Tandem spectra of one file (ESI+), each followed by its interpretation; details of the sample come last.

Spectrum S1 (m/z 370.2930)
- 370.2929|14 = precursor
- 191.1780|10 = C14H23+
- 164.1151|3
- 162.1120|8 = C7H16NO3+
- 160.1264|3
- 159.1156|3
- 157.1048|3
- 144.1007|21 = C7H14NO2+
- 144.0731|3
- 135.1153|14 = C10H15+
- 129.1008|4
- 129.0844|3
- 125.9842|4
- 121.0996|18 = C9H13+
- 110.1028|4
- 109.1007|3
- 107.0845|12 = C8H11+
- 103.0554|3
- 97.1008|3
- 97.0655|14 = C6H9O+
- 96.0871|4
- 95.0862|14 = C7H11+
- 93.0713|12 = C7H9+
- 87.0298|4
- 86.0329|6
- 85.0290|100 = C4H5O2+
- 84.9895|4
- 84.9723|3
- 84.0844|4
- 81.0696|4
-> Tentative composition C21H40NO4+. A better scan would help confirm this. Estimated probability 0.81. It comes off at 6.7 min.

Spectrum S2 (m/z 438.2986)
- 438.2937|3 = precursor
- 365.2724|3
- 364.2549|4
- 335.1870|3
- 286.3052|4
- 285.2961|7
- 284.2900|21
- 268.3063|6
- 268.2866|3
- 267.2827|23
- 266.2824|100 = C18H36N+
- 237.2423|3
- 237.0648|2
- 217.1992|4
- 175.1539|3
- 166.0631|2
- 163.1407|4
- 157.1073|4
- 155.0093|9 = C3H8O5P+
- 147.1212|4
- 144.1021|5 = C7H14NO2+
- 142.0287|3
- 141.0706|3
- 133.0988|3
- 129.0757|3
- 119.0865|3
- 111.1068|2
- 109.0982|7
- 107.0852|2
- 105.0690|5 = C8H9+
- 102.0560|2
- 98.9810|6
- 91.0601|4
- 85.0825|3
- 85.0255|2
- 84.0795|4
-> Tentatively the lipid LPE O-16:1 (C21H44NO6P, [M+H]+). A better scan would help confirm this. Estimated probability 0.64. It comes off at 6.8 min.

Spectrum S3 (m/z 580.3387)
- 403.3470|6
- 402.3362|21
- 401.3417|38
- 383.3256|8 = C22H43N2O3+
- 367.3354|6
- 308.0979|15
- 293.1958|6
- 291.0678|7
- 245.0517|10
- 233.0592|29
- 189.1651|9
- 187.1435|10 = C9H19N2O2+
- 185.1281|8 = C9H17N2O2+
- 179.0468|100
- 165.0865|6 = C5H13N2O4+
- 162.0191|53
- 161.1256|6
- 159.1118|5 = C7H15N2O2+
- 159.0290|7 = C6H7O5+
- 149.1331|9 = C11H17+
- 147.1113|12 = C6H15N2O2+
- 145.1016|7 = C11H13+
- 144.0107|12 = C5H6NO2S+
- 142.0165|5 = C2H8NO4S+
- 141.0182|15 = C6H5O4+
- 137.1320|12 = C10H17+
- 123.0773|8 = C3H11N2O3+
- 123.0063|5
- 121.0877|5
- 120.0837|6 = C5H14NS+
- 110.0725|10
- 109.1015|16 = C8H13+
- 109.0637|16 = C7H9O+
- 107.0842|14 = C8H11+
- 97.0668|5
- 95.0848|15 = C7H11+
-> Tentative composition C30H50N3O6S+. A better scan would help confirm this. Estimated probability 0.52. It comes off at 6.8 min.
Chance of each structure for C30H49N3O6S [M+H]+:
CC(C)=CCCC(C)=CCCC(C)=CCCC(C)=CCSCC(NC(=O)CCC(N)C(=O)O)C(=O)NCC(=O)O, p=0.28
CC(C)=CCCC(C)=CCCC(C)=CCCC(C)=CCNC(CCC(=O)NC(CS)C(=O)NCC(=O)O)C(=O)O, p=0.04
none of these, p=0.68

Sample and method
Source: Mus musculus
Mass spectrometer: maXis
Background: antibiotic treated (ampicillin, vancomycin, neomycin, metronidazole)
Extract: methanol-water (7:3)
Material: ileum
Treatment: gavage of Tyrosocholic acid
Health: healthy
Method: C18 reverse phase, ESI positive, maXis Impact HD
Title: Antibiotic Mice All Tissue
Accession: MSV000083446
